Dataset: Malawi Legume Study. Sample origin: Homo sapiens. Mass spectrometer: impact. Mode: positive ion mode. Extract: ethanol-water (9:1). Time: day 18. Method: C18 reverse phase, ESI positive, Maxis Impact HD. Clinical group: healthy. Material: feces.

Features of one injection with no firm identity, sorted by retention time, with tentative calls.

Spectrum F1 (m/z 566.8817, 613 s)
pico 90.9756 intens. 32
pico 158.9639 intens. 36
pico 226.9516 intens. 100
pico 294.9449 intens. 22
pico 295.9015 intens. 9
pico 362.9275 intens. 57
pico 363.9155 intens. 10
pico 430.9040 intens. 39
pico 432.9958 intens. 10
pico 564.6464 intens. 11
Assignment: Reads as inorganic or metal-containing ion. A better scan would help confirm this.

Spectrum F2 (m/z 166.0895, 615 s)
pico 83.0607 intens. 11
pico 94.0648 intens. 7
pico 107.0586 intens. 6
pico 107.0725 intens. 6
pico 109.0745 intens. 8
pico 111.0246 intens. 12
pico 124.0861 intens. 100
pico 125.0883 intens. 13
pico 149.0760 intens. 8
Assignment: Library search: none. No formula scored well.

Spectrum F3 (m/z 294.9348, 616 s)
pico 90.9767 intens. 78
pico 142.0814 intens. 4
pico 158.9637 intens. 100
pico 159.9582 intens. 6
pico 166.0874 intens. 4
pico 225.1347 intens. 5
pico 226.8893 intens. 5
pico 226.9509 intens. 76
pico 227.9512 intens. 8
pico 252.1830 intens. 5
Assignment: Reads as inorganic or metal-containing ion.

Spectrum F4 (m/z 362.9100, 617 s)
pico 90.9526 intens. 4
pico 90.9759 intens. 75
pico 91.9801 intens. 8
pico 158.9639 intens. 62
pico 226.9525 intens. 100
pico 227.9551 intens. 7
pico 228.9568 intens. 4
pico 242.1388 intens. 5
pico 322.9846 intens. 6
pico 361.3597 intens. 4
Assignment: Reads as inorganic or metal-containing ion.

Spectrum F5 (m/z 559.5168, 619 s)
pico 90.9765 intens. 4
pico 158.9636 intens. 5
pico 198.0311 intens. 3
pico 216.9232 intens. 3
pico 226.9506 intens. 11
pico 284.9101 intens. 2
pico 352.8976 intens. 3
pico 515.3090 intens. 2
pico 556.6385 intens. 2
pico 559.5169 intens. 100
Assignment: Ion formula probably C34H68N2NaO2+. This ion alone may not settle the call.

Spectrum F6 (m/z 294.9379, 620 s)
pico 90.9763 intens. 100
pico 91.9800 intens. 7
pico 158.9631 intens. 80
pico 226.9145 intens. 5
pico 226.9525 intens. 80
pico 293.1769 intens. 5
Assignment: Reads as inorganic or metal-containing ion.

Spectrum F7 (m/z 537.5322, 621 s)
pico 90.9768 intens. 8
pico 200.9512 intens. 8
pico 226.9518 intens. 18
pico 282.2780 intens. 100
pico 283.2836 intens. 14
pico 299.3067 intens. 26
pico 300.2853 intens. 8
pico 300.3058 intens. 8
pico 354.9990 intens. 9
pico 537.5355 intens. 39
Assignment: Likely formula C34H68N2O2 ([M+H]+, ion C34H69N2O2+). A better scan would help confirm this.
Candidates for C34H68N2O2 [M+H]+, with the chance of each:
N-[2-(hexadecanoylamino)ethyl]hexadecanamide, CCCCCCCCCCCCCCCC(=O)NCCNC(=O)CCCCCCCCCCCCCCC: 0.26
2-hexyl-N-[2-(2-hexyldecanoylamino)ethyl]decanamide, CCCCCCCCC(CCCCCC)C(=O)NCCNC(=O)C(CCCCCC)CCCCCCCC: 0.06
other: 0.68
Annotated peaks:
537.5355 = C34H69N2O2+ precursor
299.3067 = C18H39N2O+
282.2780 = C18H36NO+

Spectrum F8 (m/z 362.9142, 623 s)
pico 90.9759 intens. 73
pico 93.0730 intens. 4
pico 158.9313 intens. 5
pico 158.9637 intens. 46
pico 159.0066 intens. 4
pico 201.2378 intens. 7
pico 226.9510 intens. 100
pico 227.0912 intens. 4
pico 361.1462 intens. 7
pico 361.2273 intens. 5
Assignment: Reads as inorganic or metal-containing ion.

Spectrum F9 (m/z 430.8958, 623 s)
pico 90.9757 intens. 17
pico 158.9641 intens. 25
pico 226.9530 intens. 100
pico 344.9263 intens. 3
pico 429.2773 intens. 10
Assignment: Reads as inorganic or metal-containing ion.

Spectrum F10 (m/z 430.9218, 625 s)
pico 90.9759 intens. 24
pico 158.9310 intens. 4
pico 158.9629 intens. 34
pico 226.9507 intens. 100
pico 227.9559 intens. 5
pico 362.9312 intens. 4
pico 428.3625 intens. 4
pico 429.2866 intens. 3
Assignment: Reads as inorganic or metal-containing ion.

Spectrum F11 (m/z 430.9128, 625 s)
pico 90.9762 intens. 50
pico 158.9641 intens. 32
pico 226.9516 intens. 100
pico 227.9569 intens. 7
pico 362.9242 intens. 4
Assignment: Reads as inorganic or metal-containing ion.

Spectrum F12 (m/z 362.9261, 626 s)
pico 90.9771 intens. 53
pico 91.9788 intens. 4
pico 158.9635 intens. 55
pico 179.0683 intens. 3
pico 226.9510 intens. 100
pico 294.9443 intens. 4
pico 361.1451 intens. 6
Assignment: Reads as inorganic or metal-containing ion.

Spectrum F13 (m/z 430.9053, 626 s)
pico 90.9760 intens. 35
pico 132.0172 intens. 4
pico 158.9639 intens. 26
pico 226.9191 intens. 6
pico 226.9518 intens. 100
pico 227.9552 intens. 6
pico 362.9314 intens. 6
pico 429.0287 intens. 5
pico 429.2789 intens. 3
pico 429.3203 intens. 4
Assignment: Reads as inorganic or metal-containing ion.

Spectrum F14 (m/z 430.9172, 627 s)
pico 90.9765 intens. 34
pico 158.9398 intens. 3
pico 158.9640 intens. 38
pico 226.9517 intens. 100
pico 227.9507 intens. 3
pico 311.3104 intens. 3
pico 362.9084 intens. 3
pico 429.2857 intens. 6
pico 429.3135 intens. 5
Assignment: Reads as inorganic or metal-containing ion.

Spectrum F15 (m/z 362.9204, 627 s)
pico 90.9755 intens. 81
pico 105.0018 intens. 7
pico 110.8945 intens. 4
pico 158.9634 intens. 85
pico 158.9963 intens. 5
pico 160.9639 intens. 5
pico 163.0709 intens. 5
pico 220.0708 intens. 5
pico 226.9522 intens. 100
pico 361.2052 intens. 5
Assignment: Reads as inorganic or metal-containing ion.
